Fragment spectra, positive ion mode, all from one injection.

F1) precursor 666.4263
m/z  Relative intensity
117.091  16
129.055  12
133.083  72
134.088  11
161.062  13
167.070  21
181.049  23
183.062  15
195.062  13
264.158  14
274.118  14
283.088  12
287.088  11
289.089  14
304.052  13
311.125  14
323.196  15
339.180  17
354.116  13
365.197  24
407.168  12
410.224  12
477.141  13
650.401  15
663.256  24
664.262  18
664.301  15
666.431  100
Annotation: Low-mass fragments fit 117.091 C6H13O2+. Retention 3.0 min.

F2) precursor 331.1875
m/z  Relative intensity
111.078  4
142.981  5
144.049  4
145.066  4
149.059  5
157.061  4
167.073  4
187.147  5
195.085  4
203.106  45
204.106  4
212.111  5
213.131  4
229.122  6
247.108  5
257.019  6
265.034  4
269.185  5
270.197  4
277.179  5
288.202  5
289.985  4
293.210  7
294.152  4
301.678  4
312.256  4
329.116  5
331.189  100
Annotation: Ion formula probably C18H28NaO4+. Retention 4.2 min.
Peak assignments: 331.189: C18H28NaO4+ precursor; 277.179: C17H25O3+; 229.122: C15H17O2+; 203.106: C13H15O2+; 149.059: C9H9O2+; 111.078: C5H12NaO+
Chance of each structure for C18H28O4 [M+Na]+: 5-O-Methylembelin, CCCCCCCCCCCC1=C(O)C(=O)C=C(OC)C1=O, p=0.10; none of these, p=0.90

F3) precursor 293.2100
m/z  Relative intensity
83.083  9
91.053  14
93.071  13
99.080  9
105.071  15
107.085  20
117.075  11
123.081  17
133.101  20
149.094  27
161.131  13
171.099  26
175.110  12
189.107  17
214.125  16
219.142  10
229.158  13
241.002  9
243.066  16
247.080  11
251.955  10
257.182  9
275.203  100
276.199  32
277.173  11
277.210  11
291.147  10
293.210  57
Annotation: Ion formula C18H29O3+; adduct and structure open. A better scan would help confirm this. Retention 4.7 min.

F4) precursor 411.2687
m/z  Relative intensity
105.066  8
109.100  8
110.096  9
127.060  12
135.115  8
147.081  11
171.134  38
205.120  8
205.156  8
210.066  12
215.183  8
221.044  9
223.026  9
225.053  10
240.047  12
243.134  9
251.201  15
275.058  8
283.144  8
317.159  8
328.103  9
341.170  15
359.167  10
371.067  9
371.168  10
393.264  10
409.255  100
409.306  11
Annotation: Low-mass fragments fit 110.096 C7H12N+, 109.100 C8H13+, 105.066 C3H9N2O2+. Retention 4.7 min.

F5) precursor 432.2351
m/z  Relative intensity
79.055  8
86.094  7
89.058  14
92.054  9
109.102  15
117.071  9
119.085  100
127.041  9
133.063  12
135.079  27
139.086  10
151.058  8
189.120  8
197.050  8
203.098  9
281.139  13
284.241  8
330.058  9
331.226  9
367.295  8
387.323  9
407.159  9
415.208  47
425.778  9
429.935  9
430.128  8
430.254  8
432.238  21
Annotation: Ion formula probably C23H31N5NaO2+. A better scan would help confirm this. Retention 5.0 min.
Peak assignments: 432.238: C23H31N5NaO2+ precursor; 415.208: C23H28N4NaO2+; 281.139: C16H17N4O+; 151.058: C4H8N4NaO+; 139.086: C7H11N2O+; 135.079: C7H9N3+•; 119.085: C9H11+; 79.055: C6H7+

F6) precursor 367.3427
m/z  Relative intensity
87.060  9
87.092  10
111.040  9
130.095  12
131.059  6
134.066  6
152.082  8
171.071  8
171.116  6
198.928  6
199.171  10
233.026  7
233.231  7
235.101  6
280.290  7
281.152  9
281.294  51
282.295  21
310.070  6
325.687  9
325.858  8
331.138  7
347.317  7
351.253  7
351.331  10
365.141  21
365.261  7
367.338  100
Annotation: Low-mass fragments fit 87.092 C4H11N2+. Retention 5.4 min.

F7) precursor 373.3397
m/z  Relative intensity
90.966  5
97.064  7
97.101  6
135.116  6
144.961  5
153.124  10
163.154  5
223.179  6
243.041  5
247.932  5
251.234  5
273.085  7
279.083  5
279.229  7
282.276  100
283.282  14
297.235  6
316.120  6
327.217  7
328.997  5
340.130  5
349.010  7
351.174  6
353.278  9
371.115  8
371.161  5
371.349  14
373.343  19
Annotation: Neutral losses: C3H9NO2 to 282.276. Low-mass fragments fit 97.101 C7H13+, 97.064 C6H9O+. Retention 5.8 min.

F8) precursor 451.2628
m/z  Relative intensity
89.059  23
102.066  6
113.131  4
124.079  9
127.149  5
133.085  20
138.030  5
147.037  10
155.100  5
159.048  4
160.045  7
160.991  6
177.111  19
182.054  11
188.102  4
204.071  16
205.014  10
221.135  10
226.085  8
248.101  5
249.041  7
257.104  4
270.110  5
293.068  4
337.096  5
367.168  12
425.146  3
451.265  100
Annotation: Low-mass fragments fit 127.149 C9H19+, 89.059 C4H9O2+. Retention 6.3 min.

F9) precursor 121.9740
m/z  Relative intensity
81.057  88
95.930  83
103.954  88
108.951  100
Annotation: Reads as inorganic or metal-containing ion. Retention 10.4 min.
